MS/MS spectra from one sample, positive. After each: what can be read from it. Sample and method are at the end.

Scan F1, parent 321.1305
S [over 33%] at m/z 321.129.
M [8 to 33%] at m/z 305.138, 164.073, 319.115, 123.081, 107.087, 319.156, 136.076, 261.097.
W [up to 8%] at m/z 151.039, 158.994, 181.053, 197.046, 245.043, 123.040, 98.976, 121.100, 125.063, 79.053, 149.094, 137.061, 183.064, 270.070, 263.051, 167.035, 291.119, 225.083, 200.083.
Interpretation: Mass differences fit CH2O to 291.119. Low-mass fragments fit 123.081 C8H11O+, 107.087 C8H11+. tR 226 s.

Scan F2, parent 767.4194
S [over 33%] at m/z 395.204, 501.209, 281.153, 107.049 [C7H7O+], 393.191.
M [8 to 33%] at m/z 396.209, 187.112 [C13H15O+], 409.224 [C22H33O7+], 467.220, 502.214, 365.189, 429.153, 517.176, 181.049 [C9H9O4+], 147.080 [C10H11O+], 407.203, 367.210, 363.178, 409.183, 481.244, 469.282 [C25H41O8+], 363.138, 133.063 [C7H10NaO+], 437.218, 503.186, 381.188, 249.108 [C12H18NaO4+], 421.207.
Interpretation: [2M+Na]+ of C19H32O7; a weak lead is Megastigm-5-en-4-one 9-glucoside, CC1=C(CCC(C)OC2OC(CO)C(O)C(O)C2O)C(C)(C)CCC1=O or something close to it. This ion alone may not settle the call. tR 250 s.

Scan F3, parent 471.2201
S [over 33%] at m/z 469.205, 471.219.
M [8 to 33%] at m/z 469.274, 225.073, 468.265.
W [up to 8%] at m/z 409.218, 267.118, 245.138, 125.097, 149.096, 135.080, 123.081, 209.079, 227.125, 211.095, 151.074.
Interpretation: Candidate ion formulas, none certain: C21H36NaO10+ (score 0.11, explains 84%). tR 290 s.

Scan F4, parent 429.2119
S [over 33%] at m/z 427.193, 139.075 [C8H11O2+], 123.080 [C8H11O+], 429.206, 121.064 [C8H9O+], 167.070 [C9H11O3+].
M [8 to 33%] at m/z 125.097, 426.256, 107.084 [C8H11+], 151.074 [C9H11O2+], 253.104, 165.090 [C10H13O2+], 163.075 [C10H11O2+], 141.091 [C8H13O2+], 227.129 [C12H19O4+], 147.118 [C11H15+], 149.093, 161.095 [C11H13O+], 119.084 [C9H11+], 203.106 [C13H15O2+], 189.123, 179.106 [C11H15O2+], 147.079, 97.102 [C7H13+], 126.101, 221.119 [C13H17O3+], 223.131 [C13H19O3+], 243.105.
Interpretation: Ion formula probably C21H33O9+. tR 292 s.

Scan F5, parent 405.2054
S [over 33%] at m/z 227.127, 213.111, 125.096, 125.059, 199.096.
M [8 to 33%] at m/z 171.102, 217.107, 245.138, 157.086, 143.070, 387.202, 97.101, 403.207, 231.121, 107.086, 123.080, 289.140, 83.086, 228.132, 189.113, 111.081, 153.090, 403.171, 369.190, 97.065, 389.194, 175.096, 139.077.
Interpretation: Low-mass fragments fit 111.081 C7H11O+, 107.086 C8H11+, 97.101 C7H13+, 83.086 C6H11+. tR 297 s.

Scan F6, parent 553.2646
S [over 33%] at m/z 181.049 [C9H9O4+], 551.318.
M [8 to 33%] at m/z 182.053, 135.116 [C10H15+].
W [up to 8%] at m/z 199.060 [C9H11O5+], 211.170 [C13H23O2+], 325.090 [C15H17O8+], 155.069 [C8H11O3+], 193.158 [C13H21O+], 109.101 [C8H13+], 175.148 [C13H19+], 550.313.
Interpretation: C28H41O11+; most likely C28H40O11 as [M+H]+. No structure assigned. tR 298 s.
Possible structures for C28H40O11 [M+H]+ (probability): 13% COc1cc(C(=O)OCC2OC(OC(C)CCC3C(C)=CC(=O)CC3(C)C)C(O)C(O)C2O)cc(OC)c1O (in silico) | 87% not listed

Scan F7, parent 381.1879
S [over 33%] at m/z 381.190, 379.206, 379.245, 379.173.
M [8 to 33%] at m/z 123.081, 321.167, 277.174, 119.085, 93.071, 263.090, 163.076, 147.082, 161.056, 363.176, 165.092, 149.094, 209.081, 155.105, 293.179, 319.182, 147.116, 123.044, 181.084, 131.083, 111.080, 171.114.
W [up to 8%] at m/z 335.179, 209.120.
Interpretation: Ion formula probably C18H30NaO7+. The call may need more than this one scan. tR 303 s.

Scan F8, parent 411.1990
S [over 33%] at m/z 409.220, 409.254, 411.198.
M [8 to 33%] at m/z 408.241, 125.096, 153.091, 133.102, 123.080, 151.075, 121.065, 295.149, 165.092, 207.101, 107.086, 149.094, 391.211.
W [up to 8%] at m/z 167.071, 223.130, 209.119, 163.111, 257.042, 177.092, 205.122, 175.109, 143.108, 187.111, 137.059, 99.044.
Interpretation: Low-mass fragments fit 165.092 C10H13O2+, 133.102 C10H13+, 107.086 C8H11+. tR 304 s.

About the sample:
Sample origin: Homo sapiens
MS platform: maXis
Study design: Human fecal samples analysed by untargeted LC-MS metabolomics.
Preparation in this study: C18 reversed-phase UPLC coupled to Bruker Daltonics maXis Impact QTOF mass spectrometer.
Method: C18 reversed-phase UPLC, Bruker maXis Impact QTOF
Material: feces
Dataset: ONR - Human- QTOF
